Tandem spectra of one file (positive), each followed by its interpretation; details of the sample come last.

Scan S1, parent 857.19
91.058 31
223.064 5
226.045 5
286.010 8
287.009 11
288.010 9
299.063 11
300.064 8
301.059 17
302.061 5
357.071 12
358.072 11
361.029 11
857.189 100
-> No confident formula. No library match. tR 12.0 min.

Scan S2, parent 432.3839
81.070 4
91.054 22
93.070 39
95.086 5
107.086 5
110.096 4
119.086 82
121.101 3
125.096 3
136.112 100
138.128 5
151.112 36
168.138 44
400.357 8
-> Low-mass fragments fit 168.138 C10H18NO+, 151.112 C10H15O+, 138.128 C9H16N+, 136.112 C9H14N+, 119.086 C9H11+, 95.086 C7H11+, 93.070 C7H9+, 91.054 C7H7+. Commonly read as 91.054 (benzyl or tropylium), though other structures fit. No confident formula. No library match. tR 12.1 min.

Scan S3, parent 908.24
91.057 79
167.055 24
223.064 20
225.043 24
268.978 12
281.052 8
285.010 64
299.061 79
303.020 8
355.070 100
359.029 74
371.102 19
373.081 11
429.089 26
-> Likely siloxane background ion. (p = 0.95). tR 12.4 min.

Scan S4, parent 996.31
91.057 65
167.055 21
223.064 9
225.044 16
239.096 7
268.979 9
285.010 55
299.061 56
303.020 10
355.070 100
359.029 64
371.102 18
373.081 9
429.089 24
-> Likely siloxane background ion. (p = 0.95). tR 12.8 min.

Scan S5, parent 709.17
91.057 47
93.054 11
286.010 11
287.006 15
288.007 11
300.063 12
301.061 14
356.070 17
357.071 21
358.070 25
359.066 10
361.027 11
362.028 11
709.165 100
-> Low-mass fragments fit 93.054 C3H9O3+. No confident formula. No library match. tR 12.9 min.

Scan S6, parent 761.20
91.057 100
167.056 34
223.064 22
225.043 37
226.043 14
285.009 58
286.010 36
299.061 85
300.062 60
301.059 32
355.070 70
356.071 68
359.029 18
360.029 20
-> Likely siloxane background ion. (p = 0.95). tR 12.9 min.

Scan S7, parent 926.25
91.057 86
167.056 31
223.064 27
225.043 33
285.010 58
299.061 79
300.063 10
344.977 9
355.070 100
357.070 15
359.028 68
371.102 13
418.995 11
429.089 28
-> Likely siloxane background ion. (p = 0.95). tR 12.9 min.

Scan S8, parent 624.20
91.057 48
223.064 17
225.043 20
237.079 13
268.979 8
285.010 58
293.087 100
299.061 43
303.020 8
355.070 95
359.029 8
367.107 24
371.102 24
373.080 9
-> Likely siloxane background ion. (p = 0.95). tR 13.0 min.

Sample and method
Source given for the study: environmental samples
Instrument: Q Exactive
Sample: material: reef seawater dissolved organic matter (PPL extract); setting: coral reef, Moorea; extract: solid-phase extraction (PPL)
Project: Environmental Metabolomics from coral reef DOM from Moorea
